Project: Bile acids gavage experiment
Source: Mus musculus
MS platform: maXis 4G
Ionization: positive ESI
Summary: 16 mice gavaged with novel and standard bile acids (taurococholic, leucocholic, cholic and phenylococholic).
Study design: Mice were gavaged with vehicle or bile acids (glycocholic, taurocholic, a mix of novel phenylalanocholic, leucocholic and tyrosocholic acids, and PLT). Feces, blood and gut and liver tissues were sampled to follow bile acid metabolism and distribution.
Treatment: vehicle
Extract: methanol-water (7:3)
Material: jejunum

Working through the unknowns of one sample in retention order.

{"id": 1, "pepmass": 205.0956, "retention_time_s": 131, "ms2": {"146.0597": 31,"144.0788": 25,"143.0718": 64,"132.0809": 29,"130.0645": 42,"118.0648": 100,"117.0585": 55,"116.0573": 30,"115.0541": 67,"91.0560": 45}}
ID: Ion formula probably C11H13N2O2+. A better scan would help confirm this. (p = 0.88).
Annotated peaks: 115.0541 C9H7+ loss of C2H6N2O2; 118.0648 C8H8N+ loss of C3H5NO2; 130.0645 C9H8N+ loss of C2H5NO2; 132.0809 C9H10N+ loss of C2H3NO2; 143.0718 C10H9N+•; 146.0597 C9H8NO+ loss of C2H5NO

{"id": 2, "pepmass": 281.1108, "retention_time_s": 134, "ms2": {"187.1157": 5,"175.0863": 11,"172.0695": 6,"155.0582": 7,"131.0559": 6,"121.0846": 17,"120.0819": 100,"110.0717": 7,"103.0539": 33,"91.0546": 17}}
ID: Ion formula C13H17N2O5+; adduct and structure open. A better scan would help confirm this.

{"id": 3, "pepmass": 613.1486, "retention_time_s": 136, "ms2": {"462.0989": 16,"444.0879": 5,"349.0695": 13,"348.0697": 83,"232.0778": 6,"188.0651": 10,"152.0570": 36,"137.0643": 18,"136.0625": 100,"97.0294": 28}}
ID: Likely formula C20H25N10O11P ([M+H]+, ion C20H26N10O11P+). Likely class: Purine nucleotides. (p = 0.90).
Annotated peaks: 152.0570 C5H6N5O+
Possible structures for C20H25N10O11P [M+H]+ (probability): Nc1nc2c(ncn2C2OC(CO)C(OP(=O)(O)OCC3OC(n4cnc5c(N)ncnc54)C(O)C3O)C2O)c(=O)[nH]1: 14%; Nc1nc2c(ncn2C2OC(CO)C(O)C2OP(=O)(O)OCC2OC(n3cnc4c(N)ncnc43)C(O)C2O)c(=O)[nH]1: 10%; Nc1nc2c(ncn2C2OC(COP(=O)(O)OC3C(CO)OC(n4cnc5c(N)ncnc54)C3O)C(O)C2O)c(=O)[nH]1: 8%; something else: 68%

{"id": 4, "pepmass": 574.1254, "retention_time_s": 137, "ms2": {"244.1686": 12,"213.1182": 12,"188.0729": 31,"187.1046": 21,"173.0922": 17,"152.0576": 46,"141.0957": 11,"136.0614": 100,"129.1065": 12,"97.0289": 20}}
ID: Ion formula probably C19H25N7O12P+. (p = 0.80).
Annotated peaks: 97.0289 C5H5O2+; 136.0614 C5H6N5+; 173.0922 C7H13N2O3+; 213.1182 C5H17N4O5+
Possible structures for C19H24N7O12P [M+H]+ (probability): Nc1ncnc2c1ncn2C1OC(CO)C(OP(=O)(O)OCC2OC(n3ccc(=O)[nH]c3=O)C(O)C2O)C1O: 20%; Uridylyladenosine, Nc1ncnc2c1ncn2C1OC(COP(=O)(O)OC2C(CO)OC(n3ccc(=O)[nH]c3=O)C2O)C(O)C1O: 13%; Nc1ncnc2c1ncn2C1OC(COP(=O)(O)OC2C(O)C(CO)OC2n2ccc(O)nc2=O)C(O)C1O: 5%; Nc1ncnc2c1ncn2C1OC(CC(OP(=O)(O)O)C2OC(n3ccc(=O)[nH]c3=O)C(O)C2O)C(O)C1O: 5%; Nc1ncnc2c1ncn2C1OC(CC2(n3ccc(=O)[nH]c3=O)OC(COP(=O)(O)O)C(O)C2O)C(O)C1O: 4%; something else: 53%

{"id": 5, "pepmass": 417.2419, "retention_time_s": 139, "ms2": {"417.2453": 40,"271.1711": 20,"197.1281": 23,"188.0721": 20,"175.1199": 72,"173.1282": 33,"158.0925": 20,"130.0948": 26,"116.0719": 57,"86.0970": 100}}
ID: Likely formula C17H32N6O6 ([M+H]+, ion C17H33N6O6+). Likely class: Polypeptides. (p = 0.87).
Annotated peaks: 86.0970 C5H12N+; 158.0925 C6H12N3O2+; 173.1282 C8H17N2O2+; 197.1281 C10H17N2O2+; 271.1711 C7H23N6O5+; 417.2453 C17H33N6O6+ precursor

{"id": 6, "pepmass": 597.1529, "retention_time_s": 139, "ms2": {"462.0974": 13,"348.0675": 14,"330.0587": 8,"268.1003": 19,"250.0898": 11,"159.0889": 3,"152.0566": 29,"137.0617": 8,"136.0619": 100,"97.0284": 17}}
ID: Tentatively Nc1ncnc2c1ncn2C1OC(COP(=O)(O)OC2C(CO)OC(n3cnc4c(N)ncnc43)C2O)C(O)C1O or a related isomer (C20H25N10O10P, [M+H]+). Likely class: Purine nucleotides. (p = 0.52).
Annotated peaks: 97.0284 C5H5O2+; 136.0619 C5H6N5+; 152.0566 C5H6N5O+
Possible structures for C20H25N10O10P [M+H]+ (probability): Nc1ncnc2c1ncn2C1OC(COP(=O)(O)OC2C(CO)OC(n3cnc4c(N)ncnc43)C2O)C(O)C1O: 32%; Nc1ncnc2c1ncn2C1OC(COP(=O)(O)OC2C(O)C(CO)OC2n2cnc3c(N)ncnc32)C(O)C1O: 10%; Nc1ncnc2c1ncn2C1OC(COP(=O)(O)OCC2OC(n3cnc4c(N)ncnc43)C(O)C2O)C(O)C1O: 4%; COC1OC(n2cnc3c(N)ncnc32)C(O)C1OP(=O)(O)OCC1OC(n2cnc3c(N)ncnc32)C(O)C1O: 4%; something else: 50%

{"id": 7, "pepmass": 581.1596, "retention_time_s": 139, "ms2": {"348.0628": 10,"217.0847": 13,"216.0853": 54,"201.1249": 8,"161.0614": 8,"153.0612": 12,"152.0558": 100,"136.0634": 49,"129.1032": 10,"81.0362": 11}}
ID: Ion formula probably C20H26N10O9P+. (p = 0.56).
Possible structures for C20H25N10O9P [M+H]+ (probability): Nc1nc2c(ncn2C2CC(O)C(COP(=O)(O)OC3CC(n4cnc5c(N)ncnc54)OC3CO)O2)c(=O)[nH]1: 30%; something else: 70%

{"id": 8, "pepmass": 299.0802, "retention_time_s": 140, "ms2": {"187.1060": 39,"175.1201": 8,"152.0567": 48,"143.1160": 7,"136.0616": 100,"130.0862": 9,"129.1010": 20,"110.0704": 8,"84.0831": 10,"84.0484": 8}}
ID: Ion formula probably C11H15N4O4S+. The call may need more than this one scan.

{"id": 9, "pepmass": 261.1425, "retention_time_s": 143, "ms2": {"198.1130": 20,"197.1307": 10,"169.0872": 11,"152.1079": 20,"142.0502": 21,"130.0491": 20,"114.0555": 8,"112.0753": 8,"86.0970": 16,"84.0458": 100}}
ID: Ion formula probably C11H21N2O5+. A better scan would help confirm this.

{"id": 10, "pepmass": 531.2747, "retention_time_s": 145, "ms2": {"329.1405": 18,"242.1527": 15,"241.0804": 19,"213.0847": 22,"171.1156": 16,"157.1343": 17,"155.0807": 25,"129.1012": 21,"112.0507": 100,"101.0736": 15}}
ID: Ion formula probably C22H39N6O9+. The call may need more than this one scan. (p = 0.61).
Annotated peaks: 112.0507 C4H6N3O+; 129.1012 C6H13N2O+; 155.0807 C7H11N2O2+; 157.1343 C8H17N2O+; 241.0804 C8H11N5O4+•; 242.1527 C16H20NO+; 329.1405 C8H21N6O8+

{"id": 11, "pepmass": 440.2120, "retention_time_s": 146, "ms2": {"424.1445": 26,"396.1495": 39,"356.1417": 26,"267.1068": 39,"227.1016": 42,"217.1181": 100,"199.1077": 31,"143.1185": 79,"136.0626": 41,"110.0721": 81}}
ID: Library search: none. No formula scored well. By mass alone: 143.1185 C7H15N2O+.

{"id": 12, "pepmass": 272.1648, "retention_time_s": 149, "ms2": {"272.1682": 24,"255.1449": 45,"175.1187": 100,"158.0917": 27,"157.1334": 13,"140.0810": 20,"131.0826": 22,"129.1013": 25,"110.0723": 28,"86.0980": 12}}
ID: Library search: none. No formula scored well.

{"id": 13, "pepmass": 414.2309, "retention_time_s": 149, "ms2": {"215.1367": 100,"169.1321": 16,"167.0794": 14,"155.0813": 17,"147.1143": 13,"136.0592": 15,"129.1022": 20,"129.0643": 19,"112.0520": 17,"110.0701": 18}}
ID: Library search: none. No formula scored well. By mass alone: 155.0813 C7H11N2O2+, 129.1022 C6H13N2O+.

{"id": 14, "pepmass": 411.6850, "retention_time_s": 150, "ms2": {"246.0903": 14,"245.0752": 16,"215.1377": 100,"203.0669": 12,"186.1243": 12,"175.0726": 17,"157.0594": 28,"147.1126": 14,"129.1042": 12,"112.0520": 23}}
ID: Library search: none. No formula scored well. By mass alone: 147.1126 C6H15N2O2+.

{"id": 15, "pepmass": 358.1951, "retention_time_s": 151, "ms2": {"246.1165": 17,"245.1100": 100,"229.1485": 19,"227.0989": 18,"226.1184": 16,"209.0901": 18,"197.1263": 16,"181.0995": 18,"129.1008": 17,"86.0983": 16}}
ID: Ion formula probably C16H28N3O6+. Much of the strong signal is not assigned to this ion.

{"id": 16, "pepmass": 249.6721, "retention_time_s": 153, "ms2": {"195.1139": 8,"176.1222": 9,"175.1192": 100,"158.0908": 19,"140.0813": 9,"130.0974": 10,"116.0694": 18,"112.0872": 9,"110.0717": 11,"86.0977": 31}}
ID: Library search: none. No formula scored well.

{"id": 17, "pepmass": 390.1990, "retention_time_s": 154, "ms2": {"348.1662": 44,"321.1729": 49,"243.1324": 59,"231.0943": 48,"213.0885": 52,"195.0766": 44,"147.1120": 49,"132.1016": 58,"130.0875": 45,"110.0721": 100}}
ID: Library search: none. No formula scored well. By mass alone: 147.1120 C6H15N2O2+.

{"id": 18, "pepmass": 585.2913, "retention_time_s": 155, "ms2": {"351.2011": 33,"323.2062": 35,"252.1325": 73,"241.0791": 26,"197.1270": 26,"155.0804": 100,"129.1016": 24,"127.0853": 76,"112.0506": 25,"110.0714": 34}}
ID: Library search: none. No formula scored well. By mass alone: 112.0506 C4H6N3O+.

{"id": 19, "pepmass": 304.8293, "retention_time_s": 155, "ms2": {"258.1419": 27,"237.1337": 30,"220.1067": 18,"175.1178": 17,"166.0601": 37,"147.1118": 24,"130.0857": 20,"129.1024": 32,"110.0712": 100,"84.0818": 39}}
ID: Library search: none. No formula scored well.

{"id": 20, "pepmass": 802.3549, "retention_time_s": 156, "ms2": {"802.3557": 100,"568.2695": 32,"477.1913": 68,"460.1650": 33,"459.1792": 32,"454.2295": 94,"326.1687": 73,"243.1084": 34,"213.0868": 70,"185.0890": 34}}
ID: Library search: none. No formula scored well.

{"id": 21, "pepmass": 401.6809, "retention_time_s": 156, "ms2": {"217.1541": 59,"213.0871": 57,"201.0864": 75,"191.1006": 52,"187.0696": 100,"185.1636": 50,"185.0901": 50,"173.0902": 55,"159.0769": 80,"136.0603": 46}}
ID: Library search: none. No formula scored well.

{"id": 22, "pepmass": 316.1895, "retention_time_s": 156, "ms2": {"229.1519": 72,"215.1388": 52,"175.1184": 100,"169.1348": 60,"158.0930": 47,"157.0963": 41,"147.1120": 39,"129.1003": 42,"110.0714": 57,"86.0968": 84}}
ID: Ion formula probably C19H26NO3+. The call may need more than this one scan. Much of the strong signal is not assigned to this ion.

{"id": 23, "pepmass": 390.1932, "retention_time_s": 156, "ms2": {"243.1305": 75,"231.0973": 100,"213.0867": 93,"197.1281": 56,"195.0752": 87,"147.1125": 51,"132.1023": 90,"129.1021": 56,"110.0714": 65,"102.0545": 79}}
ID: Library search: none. No formula scored well. By mass alone: 147.1125 C6H15N2O2+, 132.1023 C6H14NO2+, 129.1021 C6H13N2O+, 102.0545 C4H8NO2+.

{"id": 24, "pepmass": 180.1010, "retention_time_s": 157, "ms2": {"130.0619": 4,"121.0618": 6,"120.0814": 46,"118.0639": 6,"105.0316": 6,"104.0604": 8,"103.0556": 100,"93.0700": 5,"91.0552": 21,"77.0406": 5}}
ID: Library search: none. No formula scored well. Neutral losses: C2H4O2 to 120.0814. By mass alone: 120.0814 C8H10N+, 93.0700 C7H9+. Commonly read as 120.0814 (phenylalanine immonium), though other structures fit.

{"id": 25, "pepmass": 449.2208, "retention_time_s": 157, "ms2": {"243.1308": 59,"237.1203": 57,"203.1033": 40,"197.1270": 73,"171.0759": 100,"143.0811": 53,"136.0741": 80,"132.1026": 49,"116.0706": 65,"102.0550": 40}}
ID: Ion formula probably C18H33N4O9+. (p = 0.51).
Annotated peaks: 102.0550 C4H8NO2+; 116.0706 C5H10NO2+; 132.1026 C6H14NO2+; 136.0741 C6H8N4+•; 143.0811 C6H11N2O2+; 171.0759 C7H11N2O3+; 203.1033 C8H15N2O4+; 243.1308 C6H19N4O6+

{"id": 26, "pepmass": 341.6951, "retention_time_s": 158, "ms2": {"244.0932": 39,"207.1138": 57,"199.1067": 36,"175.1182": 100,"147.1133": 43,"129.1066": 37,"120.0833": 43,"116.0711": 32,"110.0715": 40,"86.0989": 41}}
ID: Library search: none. No formula scored well. By mass alone: 116.0711 C5H10NO2+.

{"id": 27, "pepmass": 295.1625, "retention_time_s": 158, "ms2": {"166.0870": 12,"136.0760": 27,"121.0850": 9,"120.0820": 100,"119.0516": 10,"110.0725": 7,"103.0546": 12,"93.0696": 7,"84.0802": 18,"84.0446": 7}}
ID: Likely formula C15H22N2O4 ([M+H]+, ion C15H23N2O4+).

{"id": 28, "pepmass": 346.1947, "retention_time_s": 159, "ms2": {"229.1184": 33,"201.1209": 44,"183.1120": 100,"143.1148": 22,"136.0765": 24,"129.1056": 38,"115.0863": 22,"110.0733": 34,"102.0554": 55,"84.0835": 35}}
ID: Ion formula probably C15H28N3O6+. (p = 0.56).
Annotated peaks: 102.0554 C4H8NO2+; 115.0863 C5H11N2O+; 136.0765 C8H10NO+; 183.1120 C9H15N2O2+; 229.1184 C10H17N2O4+
Possible structures for C15H27N3O6 [M+H]+ (probability): Glu-Val-Val, CC(C)C(NC(=O)C(NC(=O)C(N)CCC(=O)O)C(C)C)C(=O)O: 16%; Val-Glu-Val, CC(C)C(N)C(=O)NC(CCC(=O)O)C(=O)NC(C(=O)O)C(C)C: 8%; Asp-Ile-Val, CCC(C)C(NC(=O)C(N)CC(=O)O)C(=O)NC(C(=O)O)C(C)C: 4%; something else: 72%

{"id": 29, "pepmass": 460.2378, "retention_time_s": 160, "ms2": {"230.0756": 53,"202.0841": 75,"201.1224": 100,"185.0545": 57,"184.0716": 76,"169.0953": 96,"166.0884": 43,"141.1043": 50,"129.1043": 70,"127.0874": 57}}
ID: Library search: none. No formula scored well.

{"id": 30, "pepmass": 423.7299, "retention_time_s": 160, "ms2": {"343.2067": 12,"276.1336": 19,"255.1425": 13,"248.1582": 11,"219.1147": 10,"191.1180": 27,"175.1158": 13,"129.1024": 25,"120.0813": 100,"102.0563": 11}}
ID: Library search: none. No formula scored well. By mass alone: 129.1024 C6H13N2O+, 120.0813 C8H10N+. Commonly read as 120.0813 (phenylalanine immonium), though other structures fit.
